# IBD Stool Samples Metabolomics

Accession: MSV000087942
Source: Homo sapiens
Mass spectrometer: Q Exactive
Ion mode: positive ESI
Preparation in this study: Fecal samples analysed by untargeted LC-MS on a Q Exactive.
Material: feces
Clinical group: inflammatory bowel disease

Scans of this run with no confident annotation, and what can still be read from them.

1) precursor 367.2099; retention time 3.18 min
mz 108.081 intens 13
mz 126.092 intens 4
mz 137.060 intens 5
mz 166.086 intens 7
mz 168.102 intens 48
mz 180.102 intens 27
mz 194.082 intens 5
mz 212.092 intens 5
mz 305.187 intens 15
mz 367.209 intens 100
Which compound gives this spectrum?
Best ion formula, uncertain: C18H32NaO6+. This ion alone may not settle the call. Some main peaks are unassigned, so the spectrum may be mixed.

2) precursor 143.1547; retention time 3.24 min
mz 72.081 intens 18 C4H10N+ (loss of C4H9N)
mz 79.018 intens 31
mz 84.960 intens 33
mz 85.076 intens 9 C4H9N2+ (loss of C4H10)
mz 88.023 intens 18
mz 100.112 intens 58 C6H14N+ (loss of C2H5N)
mz 114.115 intens 100
mz 120.024 intens 14
mz 121.966 intens 15
mz 143.155 intens 16 C8H19N2+ precursor
Best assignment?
Ion C8H19N2+, likely [M+H]+ of C8H18N2; structure open.

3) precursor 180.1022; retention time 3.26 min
mz 111.969 intens 17
mz 120.081 intens 11 C8H10N+ (loss of C2H4O2)
mz 121.089 intens 7 C8H11N+•
mz 123.081 intens 10 C8H11O+ (loss of C2H3NO)
mz 129.979 intens 6
mz 134.097 intens 4 C9H12N+ (loss of CH2O2)
mz 135.117 intens 6
mz 138.092 intens 13 C8H12NO+ (loss of C2H2O)
mz 162.091 intens 6 C10H12NO+ (loss of H2O)
mz 180.102 intens 100 C10H14NO2+ precursor
What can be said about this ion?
The ion is C10H14NO2+.

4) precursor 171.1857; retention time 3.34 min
mz 72.081 intens 12 C4H10N+ (loss of C6H13N)
mz 86.097 intens 9 C5H12N+ (loss of C5H11N)
mz 89.071 intens 6
mz 100.112 intens 100 C6H14N+ (loss of C4H9N)
mz 101.116 intens 7
mz 113.108 intens 20 C6H13N2+ (loss of C4H10)
mz 142.147 intens 79
mz 143.150 intens 7
mz 148.977 intens 5
mz 171.186 intens 16 C10H23N2+ precursor
Which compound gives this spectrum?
Ion C10H23N2+, likely [M+H]+ of C10H22N2; structure open.
Structure candidates for C10H22N2 [M+H]+, most likely first: N,N,N',N'-tetraethylethene-1,2-diamine, CCN(C=CN(CC)CC)CC 0.17 | other 0.83

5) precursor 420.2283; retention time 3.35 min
mz 55.055 intens 5 C4H7+
mz 83.086 intens 7 C6H11+
mz 126.092 intens 9 C7H12NO+
mz 295.144 intens 100 C18H19N2O2+
mz 296.148 intens 22
mz 420.228 intens 12 C25H30N3O3+ precursor
What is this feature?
Ion C25H30N3O3+, likely [M+H]+ of C25H29N3O3; structure open.

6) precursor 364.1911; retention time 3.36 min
mz 67.055 intens 15 C5H7+
mz 81.070 intens 19 C6H9+
mz 83.049 intens 17 C5H7O+
mz 114.055 intens 65 C5H8NO2+
mz 121.101 intens 17 C9H13+
mz 144.081 intens 25 C10H10N+
mz 238.107 intens 33
mz 300.174 intens 18
mz 318.186 intens 48 C22H24NO+ (loss of CH2O2)
mz 364.191 intens 100 C23H26NO3+ precursor
What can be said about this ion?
Best ion formula, uncertain: C23H26NO3+.

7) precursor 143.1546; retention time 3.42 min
mz 72.081 intens 23 C4H10N+ (loss of C4H9N)
mz 84.960 intens 28
mz 85.076 intens 9 C4H9N2+ (loss of C4H10)
mz 100.112 intens 62 C6H14N+ (loss of C2H5N)
mz 102.970 intens 7
mz 114.115 intens 100
mz 115.119 intens 6
mz 120.024 intens 10
mz 121.966 intens 16
mz 143.155 intens 16 C8H19N2+ precursor
Which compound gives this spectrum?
Ion C8H19N2+, likely [M+H]+ of C8H18N2; structure open.

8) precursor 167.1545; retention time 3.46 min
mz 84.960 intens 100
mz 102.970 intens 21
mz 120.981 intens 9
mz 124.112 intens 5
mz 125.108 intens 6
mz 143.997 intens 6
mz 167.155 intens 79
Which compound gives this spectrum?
Best ion formula, uncertain: C10H19N2+. This spectrum alone may not be enough to confirm it. Some main peaks are unassigned, so the spectrum may be mixed.

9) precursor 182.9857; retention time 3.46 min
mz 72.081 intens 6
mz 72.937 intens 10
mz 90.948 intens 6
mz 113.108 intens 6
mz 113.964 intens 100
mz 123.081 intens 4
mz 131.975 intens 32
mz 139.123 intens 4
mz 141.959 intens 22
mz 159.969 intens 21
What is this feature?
Reads as inorganic or metal-containing ion.

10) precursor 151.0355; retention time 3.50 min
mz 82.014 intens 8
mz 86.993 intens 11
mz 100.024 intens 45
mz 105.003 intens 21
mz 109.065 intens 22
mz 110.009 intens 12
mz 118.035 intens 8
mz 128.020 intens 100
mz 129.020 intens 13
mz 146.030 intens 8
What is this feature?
Likely magnesium adduct ion: MgC5H7N2O2+.

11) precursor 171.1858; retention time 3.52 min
mz 72.081 intens 12 C4H10N+ (loss of C6H13N)
mz 86.097 intens 9 C5H12N+ (loss of C5H11N)
mz 89.071 intens 4
mz 100.112 intens 100 C6H14N+ (loss of C4H9N)
mz 101.116 intens 7
mz 113.108 intens 22 C6H13N2+ (loss of C4H10)
mz 128.144 intens 5 C8H18N+ (loss of C2H5N)
mz 142.147 intens 82
mz 143.150 intens 6
mz 171.186 intens 18 C10H23N2+ precursor
Which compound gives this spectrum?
Ion C10H23N2+, likely [M+H]+ of C10H22N2; structure open.
Structure candidates for C10H22N2 [M+H]+, most likely first: N,N,N',N'-tetraethylethene-1,2-diamine, CCN(C=CN(CC)CC)CC 0.17 | other 0.83

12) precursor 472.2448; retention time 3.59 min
mz 150.092 intens 35 C9H12NO+
mz 166.087 intens 41 C9H12NO2+
mz 168.102 intens 59 C9H14NO2+
mz 180.102 intens 43 C10H14NO2+
mz 273.221 intens 41 C19H29O+
mz 275.175 intens 37 C16H23N2O2+
mz 287.139 intens 57 C16H19N2O3+
mz 347.106 intens 100
mz 347.161 intens 51 C18H23N2O5+
mz 472.244 intens 64 C25H34N3O6+ precursor
Best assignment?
Best ion formula, uncertain: C25H34N3O6+.

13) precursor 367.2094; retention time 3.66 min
mz 81.070 intens 7 C6H9+
mz 91.890 intens 4
mz 95.086 intens 6 C7H11+
mz 119.086 intens 6 C9H11+
mz 147.117 intens 5 C11H15+
mz 157.102 intens 5 C12H13+
mz 180.102 intens 8
mz 187.112 intens 5 C13H15O+
mz 319.191 intens 8
mz 367.210 intens 100 C18H32NaO6+ precursor
Which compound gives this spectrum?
Ion C18H32NaO6+, likely [M+Na]+ of C18H32O6; structure open. This ion alone may not settle the call.

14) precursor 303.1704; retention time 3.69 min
mz 124.076 intens 17 C7H10NO+
mz 138.092 intens 3
mz 175.076 intens 3
mz 180.102 intens 100 C10H14NO2+
mz 181.106 intens 9
mz 251.107 intens 3
mz 269.117 intens 13
mz 303.171 intens 6 C17H23N2O3+ precursor
Best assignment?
Best ion formula, uncertain: C17H23N2O3+.

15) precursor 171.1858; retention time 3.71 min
mz 72.081 intens 11 C4H10N+ (loss of C6H13N)
mz 86.097 intens 8 C5H12N+ (loss of C5H11N)
mz 89.071 intens 5
mz 100.112 intens 100 C6H14N+ (loss of C4H9N)
mz 101.116 intens 6
mz 113.108 intens 19 C6H13N2+ (loss of C4H10)
mz 128.144 intens 5 C8H18N+ (loss of C2H5N)
mz 142.147 intens 80
mz 143.150 intens 7
mz 171.186 intens 17 C10H23N2+ precursor
What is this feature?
Ion C10H23N2+, likely [M+H]+ of C10H22N2; structure open.
Structure candidates for C10H22N2 [M+H]+, most likely first: N,N,N',N'-tetraethylethene-1,2-diamine, CCN(C=CN(CC)CC)CC 0.17 | other 0.83

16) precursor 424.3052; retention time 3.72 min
mz 67.055 intens 22 C5H7+
mz 81.070 intens 27 C6H9+
mz 84.081 intens 35
mz 85.065 intens 27 C5H9O+
mz 107.086 intens 26 C8H11+
mz 133.065 intens 20 C9H9O+
mz 299.140 intens 25
mz 353.247 intens 36
mz 371.258 intens 100 C24H35O3+ (loss of 2 H2O + NH3)
mz 372.261 intens 22
Annotation?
Best ion formula, uncertain: C24H42NO5+.

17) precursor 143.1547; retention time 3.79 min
mz 72.081 intens 30 C4H10N+ (loss of C4H9N)
mz 84.960 intens 34
mz 85.076 intens 8 C4H9N2+ (loss of C4H10)
mz 100.112 intens 70 C6H14N+ (loss of C2H5N)
mz 102.970 intens 7
mz 114.115 intens 100
mz 115.119 intens 7
mz 120.024 intens 12
mz 121.966 intens 21
mz 143.155 intens 18 C8H19N2+ precursor
Best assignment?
Ion C8H19N2+, likely [M+H]+ of C8H18N2; structure open.

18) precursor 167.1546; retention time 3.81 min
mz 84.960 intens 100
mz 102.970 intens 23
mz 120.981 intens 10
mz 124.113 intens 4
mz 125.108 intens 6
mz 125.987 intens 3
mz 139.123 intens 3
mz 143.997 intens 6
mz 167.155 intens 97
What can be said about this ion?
Best ion formula, uncertain: C10H19N2+. This spectrum alone may not be enough to confirm it. Some main peaks are unassigned, so the spectrum may be mixed.

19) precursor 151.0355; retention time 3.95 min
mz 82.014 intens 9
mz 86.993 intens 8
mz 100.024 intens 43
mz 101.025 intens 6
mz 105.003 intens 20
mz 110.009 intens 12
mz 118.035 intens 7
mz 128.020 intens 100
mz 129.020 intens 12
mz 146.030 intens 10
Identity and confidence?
Likely magnesium adduct ion: MgC5H7N2O2+.

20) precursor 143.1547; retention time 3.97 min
mz 72.081 intens 36 C4H10N+ (loss of C4H9N)
mz 79.018 intens 9
mz 84.960 intens 34
mz 85.076 intens 9 C4H9N2+ (loss of C4H10)
mz 98.097 intens 9 C6H12N+ (loss of C2H7N)
mz 100.112 intens 79 C6H14N+ (loss of C2H5N)
mz 114.115 intens 100
mz 120.024 intens 11
mz 121.966 intens 33
mz 143.155 intens 17 C8H19N2+ precursor
Which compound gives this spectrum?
Ion C8H19N2+, likely [M+H]+ of C8H18N2; structure open.

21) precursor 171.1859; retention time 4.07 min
mz 72.081 intens 10 C4H10N+ (loss of C6H13N)
mz 86.097 intens 7 C5H12N+ (loss of C5H11N)
mz 89.071 intens 5
mz 100.112 intens 100 C6H14N+ (loss of C4H9N)
mz 101.116 intens 6
mz 113.108 intens 18 C6H13N2+ (loss of C4H10)
mz 128.144 intens 5 C8H18N+ (loss of C2H5N)
mz 142.147 intens 75
mz 143.150 intens 7
mz 171.186 intens 16 C10H23N2+ precursor
What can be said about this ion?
Ion C10H23N2+, likely [M+H]+ of C10H22N2; structure open.
Structure candidates for C10H22N2 [M+H]+, most likely first: N,N,N',N'-tetraethylethene-1,2-diamine, CCN(C=CN(CC)CC)CC 0.17 | other 0.83

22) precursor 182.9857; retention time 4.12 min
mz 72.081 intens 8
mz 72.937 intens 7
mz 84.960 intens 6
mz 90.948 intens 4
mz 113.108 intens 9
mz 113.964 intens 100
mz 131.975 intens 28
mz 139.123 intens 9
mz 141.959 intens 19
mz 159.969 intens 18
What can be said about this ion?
Reads as inorganic or metal-containing ion.

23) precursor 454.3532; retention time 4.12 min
mz 95.086 intens 18 C7H11+
mz 129.091 intens 37 C7H13O2+
mz 145.102 intens 17 C11H13+
mz 159.117 intens 14 C12H15+
mz 253.195 intens 16
mz 349.289 intens 16
mz 367.300 intens 24
mz 385.310 intens 100
mz 401.305 intens 45 C26H41O3+ (loss of 2 H2O + NH3)
mz 403.321 intens 32
Annotation?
Best ion formula, uncertain: C26H48NO5+.

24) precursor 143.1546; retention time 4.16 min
mz 72.081 intens 42 C4H10N+ (loss of C4H9N)
mz 79.018 intens 8
mz 84.960 intens 36
mz 85.076 intens 9 C4H9N2+ (loss of C4H10)
mz 100.112 intens 83 C6H14N+ (loss of C2H5N)
mz 102.970 intens 9
mz 114.115 intens 100
mz 120.024 intens 12
mz 121.966 intens 39
mz 143.155 intens 22 C8H19N2+ precursor
Best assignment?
Ion C8H19N2+, likely [M+H]+ of C8H18N2; structure open.

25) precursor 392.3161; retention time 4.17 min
mz 100.076 intens 14 C5H10NO+
mz 135.117 intens 14 C10H15+
mz 149.024 intens 74 C8H5O3+
mz 150.027 intens 14
mz 161.133 intens 12 C12H17+
mz 215.180 intens 12 C16H23+
mz 321.258 intens 23 C24H33+ (loss of H9NO3)
mz 339.269 intens 40 C24H35O+ (loss of 2 H2O + NH3)
mz 356.295 intens 100 C24H38NO+ (loss of 2 H2O)
mz 357.298 intens 30
Best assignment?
[M+H]+ of C24H41NO3; a weak lead is CC(CCC(N)=O)C1CCC2C3CCC4CC(O)CCC4(C)C3CC(O)C12C or something close to it. Likely class: Steroids and steroid derivatives.
Structure candidates for C24H41NO3 [M+H]+, most likely first: CC(CCC(N)=O)C1CCC2C3CCC4CC(O)CCC4(C)C3CC(O)C12C 0.38 | CC(CCC(N)=O)C1CCC2C3C(O)CC4CC(O)CCC4(C)C3CCC12C 0.11 | other 0.51

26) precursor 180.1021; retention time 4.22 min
mz 111.969 intens 7
mz 120.081 intens 7 C8H10N+ (loss of C2H4O2)
mz 121.089 intens 6 C8H11N+•
mz 123.081 intens 6 C8H11O+ (loss of C2H3NO)
mz 135.117 intens 3
mz 136.113 intens 2 C9H14N+ (loss of CO2)
mz 138.092 intens 13 C8H12NO+ (loss of C2H2O)
mz 139.124 intens 3
mz 162.091 intens 6 C10H12NO+ (loss of H2O)
mz 180.102 intens 100 C10H14NO2+ precursor
What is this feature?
The ion is C10H14NO2+. A better scan would help confirm this.

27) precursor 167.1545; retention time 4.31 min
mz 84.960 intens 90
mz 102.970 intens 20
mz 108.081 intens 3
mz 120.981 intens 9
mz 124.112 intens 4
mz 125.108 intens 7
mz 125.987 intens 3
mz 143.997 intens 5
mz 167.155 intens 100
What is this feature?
Best ion formula, uncertain: C10H19N2+. This spectrum alone may not be enough to confirm it. Some main peaks are unassigned, so the spectrum may be mixed.

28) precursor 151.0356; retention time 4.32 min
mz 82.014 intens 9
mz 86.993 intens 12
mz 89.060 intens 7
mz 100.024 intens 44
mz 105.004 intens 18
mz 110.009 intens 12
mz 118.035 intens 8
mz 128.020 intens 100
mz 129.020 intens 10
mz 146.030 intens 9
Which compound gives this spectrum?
Likely magnesium adduct ion: MgC5H7N2O2+.

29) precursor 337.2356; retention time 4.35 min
mz 81.070 intens 21 C6H9+
mz 91.890 intens 13
mz 93.070 intens 11 C7H9+
mz 95.086 intens 21 C7H11+
mz 109.101 intens 8 C8H13+
mz 115.075 intens 8 C6H11O2+
mz 123.044 intens 11 C7H7O2+
mz 278.249 intens 8
mz 301.217 intens 9
mz 337.235 intens 100 C18H34NaO4+ precursor
Annotation?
A weak lead: FA 18:1;O2, C18H34O4, [M+Na]+. This ion alone may not settle the call.

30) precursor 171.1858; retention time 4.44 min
mz 72.081 intens 9 C4H10N+ (loss of C6H13N)
mz 86.097 intens 7 C5H12N+ (loss of C5H11N)
mz 89.071 intens 6
mz 100.112 intens 100 C6H14N+ (loss of C4H9N)
mz 101.116 intens 6
mz 113.108 intens 17 C6H13N2+ (loss of C4H10)
mz 128.144 intens 5 C8H18N+ (loss of C2H5N)
mz 142.147 intens 63
mz 143.150 intens 7
mz 171.186 intens 15 C10H23N2+ precursor
Which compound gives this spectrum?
Ion C10H23N2+, likely [M+H]+ of C10H22N2; structure open.
Structure candidates for C10H22N2 [M+H]+, most likely first: N,N,N',N'-tetraethylethene-1,2-diamine, CCN(C=CN(CC)CC)CC 0.17 | other 0.83

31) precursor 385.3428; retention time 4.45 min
mz 81.070 intens 13 C6H9+
mz 84.081 intens 93 C5H10N+
mz 107.086 intens 9 C8H11+
mz 121.102 intens 9 C9H13+
mz 130.087 intens 100 C6H12NO2+
mz 137.060 intens 18 C8H9O2+
mz 147.117 intens 9 C11H15+
mz 322.310 intens 22 C21H40NO+ (loss of CH5NO2)
mz 369.242 intens 29
mz 385.343 intens 60 C22H45N2O3+ precursor
Identity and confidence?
Ion C22H45N2O3+, likely [M+H]+ of C22H44N2O3; structure open. Likely class: Carboxylic acids and derivatives.
Structure candidates for C22H44N2O3 [M+H]+, most likely first: Lys-C16:0, CCCCCCCCCCCCCCCC(=O)NC(CCCCN)C(=O)O 0.15 | other 0.85

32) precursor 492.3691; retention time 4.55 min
mz 81.070 intens 15 C6H9+
mz 93.070 intens 12 C7H9+
mz 95.086 intens 14 C7H11+
mz 100.076 intens 100 C5H10NO+
mz 101.060 intens 11 C5H9O2+
mz 118.087 intens 27 C5H12NO2+
mz 147.117 intens 12 C11H15+
mz 456.348 intens 62 C29H46NO3+ (loss of 2 H2O)
mz 457.352 intens 23
mz 474.358 intens 11 C29H48NO4+ (loss of H2O)
Annotation?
[M+H]+ of C29H49NO5; a weak lead is Val-DCA, CC(C)C(NC(=O)CCC(C)C1CCC2C3CCC4CC(O)CCC4(C)C3CC(O)C12C)C(=O)O or something close to it. Likely class: Steroids and steroid derivatives.

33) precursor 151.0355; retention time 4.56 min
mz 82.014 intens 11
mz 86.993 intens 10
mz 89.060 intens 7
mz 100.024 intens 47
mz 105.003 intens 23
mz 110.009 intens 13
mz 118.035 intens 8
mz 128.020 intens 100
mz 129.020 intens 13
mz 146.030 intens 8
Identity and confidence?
Likely magnesium adduct ion: MgC5H7N2O2+.

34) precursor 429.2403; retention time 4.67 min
mz 81.070 intens 13 C6H9+
mz 91.890 intens 16
mz 95.086 intens 20 C7H11+
mz 107.086 intens 8 C8H11+
mz 109.101 intens 9 C8H13+
mz 133.102 intens 9 C10H13+
mz 149.096 intens 15 C10H13O+
mz 150.100 intens 10
mz 151.076 intens 11 C9H11O2+
mz 429.241 intens 100 C24H38KO4+ precursor
Which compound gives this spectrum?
Best ion formula, uncertain: C24H38KO4+.
